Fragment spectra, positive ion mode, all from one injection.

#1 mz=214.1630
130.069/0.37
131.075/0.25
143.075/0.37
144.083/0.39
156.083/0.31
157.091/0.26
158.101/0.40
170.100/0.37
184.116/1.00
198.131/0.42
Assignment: Neutral losses: C4H8 to 158.101. It comes off at 12.4 min.

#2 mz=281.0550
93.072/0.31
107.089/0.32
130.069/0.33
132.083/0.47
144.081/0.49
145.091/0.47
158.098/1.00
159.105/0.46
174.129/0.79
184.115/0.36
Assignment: No annotation. It comes off at 11.3 min.

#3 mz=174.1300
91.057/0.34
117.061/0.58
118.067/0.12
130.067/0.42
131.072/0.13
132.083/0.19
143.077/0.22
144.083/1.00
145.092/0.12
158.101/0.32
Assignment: Neutral losses: C3H6 to 132.083, C4H8 to 118.067. It comes off at 10.0 min.

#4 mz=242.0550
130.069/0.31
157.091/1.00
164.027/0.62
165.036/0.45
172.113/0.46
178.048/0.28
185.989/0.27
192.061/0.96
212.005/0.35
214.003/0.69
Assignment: No confident match or formula. It comes off at 10.6 min.

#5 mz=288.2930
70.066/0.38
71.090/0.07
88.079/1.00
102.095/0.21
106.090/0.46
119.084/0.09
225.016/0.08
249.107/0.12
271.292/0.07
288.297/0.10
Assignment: Tentative composition C17H38NO2+. Much of the strong signal is not assigned to this ion. It comes off at 16.2 min.

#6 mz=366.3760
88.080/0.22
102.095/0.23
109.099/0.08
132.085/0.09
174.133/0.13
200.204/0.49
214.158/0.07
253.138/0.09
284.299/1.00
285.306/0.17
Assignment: The ion is C24H48NO+. Much of the strong signal is not assigned to this ion. It comes off at 14.1 min.

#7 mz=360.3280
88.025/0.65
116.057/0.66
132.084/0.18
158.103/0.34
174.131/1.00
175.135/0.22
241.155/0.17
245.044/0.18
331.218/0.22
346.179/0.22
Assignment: Tentative composition C22H43NNaO+. This ion alone may not settle the call. Much of the strong signal is not assigned to this ion. It comes off at 10.9 min.

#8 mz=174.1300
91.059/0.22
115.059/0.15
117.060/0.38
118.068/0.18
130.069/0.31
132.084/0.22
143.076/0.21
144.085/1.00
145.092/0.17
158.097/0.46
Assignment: Neutral losses: C4H8 to 118.068. By mass alone: 158.097 C11H12N+. It comes off at 14.0 min.

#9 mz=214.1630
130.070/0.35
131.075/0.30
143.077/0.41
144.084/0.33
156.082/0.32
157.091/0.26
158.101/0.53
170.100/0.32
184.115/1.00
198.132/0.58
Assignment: Neutral losses: C4H8 to 158.101. It comes off at 10.5 min.

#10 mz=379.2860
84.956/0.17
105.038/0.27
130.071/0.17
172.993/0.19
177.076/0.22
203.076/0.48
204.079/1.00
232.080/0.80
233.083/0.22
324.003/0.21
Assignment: Tentative composition C21H40NaO4+. This spectrum alone may not be enough to confirm it. Much of the strong signal is not assigned to this ion. It comes off at 9.8 min.

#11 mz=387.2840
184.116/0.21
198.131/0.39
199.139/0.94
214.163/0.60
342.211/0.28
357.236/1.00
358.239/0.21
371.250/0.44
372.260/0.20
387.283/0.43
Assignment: No annotation. It comes off at 12.1 min.

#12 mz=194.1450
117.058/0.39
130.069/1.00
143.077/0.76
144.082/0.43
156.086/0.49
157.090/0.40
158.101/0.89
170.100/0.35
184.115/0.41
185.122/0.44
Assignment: Unknown. It comes off at 10.6 min.

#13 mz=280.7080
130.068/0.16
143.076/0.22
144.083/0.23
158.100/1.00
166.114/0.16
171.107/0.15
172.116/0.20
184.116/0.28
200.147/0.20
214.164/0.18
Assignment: Not annotated. It comes off at 12.8 min.

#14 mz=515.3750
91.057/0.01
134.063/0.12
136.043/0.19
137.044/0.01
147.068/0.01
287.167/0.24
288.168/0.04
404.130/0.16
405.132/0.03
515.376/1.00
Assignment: Tentative composition C30H52NaO5+. This scan alone may not settle the call. It comes off at 14.3 min.

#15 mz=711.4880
165.128/0.01
174.131/0.02
291.237/0.01
319.227/0.01
347.224/0.41 (C21H31O4+)
348.225/0.06
403.252/0.12 (C24H35O5+)
683.489/0.07 (C40H68NaO7+ (CO lost))
684.497/0.03
711.486/1.00 (C41H68NaO8+ (precursor))
Assignment: Tentative composition C41H68NaO8+. It comes off at 13.5 min.

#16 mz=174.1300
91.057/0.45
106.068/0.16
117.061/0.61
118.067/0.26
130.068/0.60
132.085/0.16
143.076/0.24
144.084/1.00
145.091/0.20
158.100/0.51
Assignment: Neutral losses: C5H8 to 106.068. It comes off at 11.6 min.

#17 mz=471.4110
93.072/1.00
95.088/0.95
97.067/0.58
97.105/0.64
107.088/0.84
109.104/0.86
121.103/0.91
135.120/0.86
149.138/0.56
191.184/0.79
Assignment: No confident match or formula. It comes off at 12.4 min.

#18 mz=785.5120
267.196/0.21 (C14H28NaO3+)
315.109/0.69 (C14H19O8+)
333.122/0.09 (C14H21O9+)
413.256/0.11
493.390/1.00
494.395/0.18
559.312/0.17 (C26H48NaO11+)
639.449/0.31 (C34H64NaO9+ (C6H10O4 lost))
640.455/0.09
785.509/0.69 (C40H74NaO13+ (precursor))
Assignment: Likely CCCCCCCCCCCC(CC(=O)O)OC(=O)CC(CCCCCCCCCCC)OC1OC(C)C(O)C(O)C1OC1OC(C)C(O)C(O)C1O or a close isomer (C40H74O13, [M+Na]+). Likely class: Fatty Acyls. It comes off at 12.6 min.
Ranked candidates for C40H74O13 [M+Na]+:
- CCCCCCCCCCCC(CC(=O)O)OC(=O)CC(CCCCCCCCCCC)OC1OC(C)C(O)C(O)C1OC1OC(C)C(O)C(O)C1O 0.72
- not listed 0.28

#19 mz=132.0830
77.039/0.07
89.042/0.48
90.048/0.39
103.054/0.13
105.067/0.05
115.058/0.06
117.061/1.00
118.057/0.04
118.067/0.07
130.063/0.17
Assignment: By mass alone: 77.039 C6H5+. It comes off at 11.4 min.

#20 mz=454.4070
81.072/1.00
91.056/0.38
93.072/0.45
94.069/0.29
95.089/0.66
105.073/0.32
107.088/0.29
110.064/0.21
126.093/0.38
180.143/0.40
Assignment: Unassigned. It comes off at 15.2 min.

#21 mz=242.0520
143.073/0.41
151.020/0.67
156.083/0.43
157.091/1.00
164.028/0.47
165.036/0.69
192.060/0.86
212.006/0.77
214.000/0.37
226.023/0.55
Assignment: Not annotated. It comes off at 10.2 min.

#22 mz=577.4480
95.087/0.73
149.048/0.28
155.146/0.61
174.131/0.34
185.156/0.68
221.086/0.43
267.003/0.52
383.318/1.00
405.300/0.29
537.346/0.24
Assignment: No confident match or formula. It comes off at 13.3 min.

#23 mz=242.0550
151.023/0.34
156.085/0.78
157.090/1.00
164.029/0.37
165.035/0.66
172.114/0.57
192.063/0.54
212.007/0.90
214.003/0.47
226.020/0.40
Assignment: Not annotated. It comes off at 11.4 min.

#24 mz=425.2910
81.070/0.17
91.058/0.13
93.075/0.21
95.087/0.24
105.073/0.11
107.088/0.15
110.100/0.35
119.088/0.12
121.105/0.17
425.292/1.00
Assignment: By mass alone: 81.070 C6H9+. It comes off at 9.9 min.

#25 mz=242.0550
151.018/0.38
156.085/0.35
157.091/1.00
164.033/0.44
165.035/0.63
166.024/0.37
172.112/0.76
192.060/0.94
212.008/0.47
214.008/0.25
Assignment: No confident match or formula. It comes off at 10.2 min.

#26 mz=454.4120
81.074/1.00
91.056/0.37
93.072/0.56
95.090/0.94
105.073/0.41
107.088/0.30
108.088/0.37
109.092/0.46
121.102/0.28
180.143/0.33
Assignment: By mass alone: 121.102 C9H13+. It comes off at 15.3 min.

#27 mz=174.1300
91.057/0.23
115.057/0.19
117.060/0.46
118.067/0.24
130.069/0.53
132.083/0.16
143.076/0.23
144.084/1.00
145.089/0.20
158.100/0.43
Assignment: Neutral losses: C3H6 to 132.083, C4H8 to 118.067. It comes off at 12.1 min.

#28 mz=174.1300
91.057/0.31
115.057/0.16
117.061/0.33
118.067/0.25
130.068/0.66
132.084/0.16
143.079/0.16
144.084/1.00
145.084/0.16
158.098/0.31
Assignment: Neutral losses: C4H8 to 118.067, C3H9N to 115.057. It comes off at 10.6 min.

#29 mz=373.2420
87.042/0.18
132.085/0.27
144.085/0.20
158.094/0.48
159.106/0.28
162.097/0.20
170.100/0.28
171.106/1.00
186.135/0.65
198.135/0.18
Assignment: Unassigned. It comes off at 9.8 min.

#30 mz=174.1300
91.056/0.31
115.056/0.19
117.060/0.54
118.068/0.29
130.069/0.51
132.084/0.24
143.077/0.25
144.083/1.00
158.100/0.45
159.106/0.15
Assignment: Neutral losses: C4H8 to 118.068, C3H9N to 115.056. It comes off at 13.4 min.

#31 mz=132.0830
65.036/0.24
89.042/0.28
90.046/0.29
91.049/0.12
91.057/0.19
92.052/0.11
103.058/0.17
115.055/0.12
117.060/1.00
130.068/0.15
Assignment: By mass alone: 115.055 C9H7+. It comes off at 10.1 min.

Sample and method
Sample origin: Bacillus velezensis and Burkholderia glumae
Mass spectrometer: Xevo G2 Q-Tof
Preparation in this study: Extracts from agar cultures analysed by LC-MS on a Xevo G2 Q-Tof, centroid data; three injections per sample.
Treatment: co-culture with B. glumae
Setting: co-culture zone, pathogen side
Study: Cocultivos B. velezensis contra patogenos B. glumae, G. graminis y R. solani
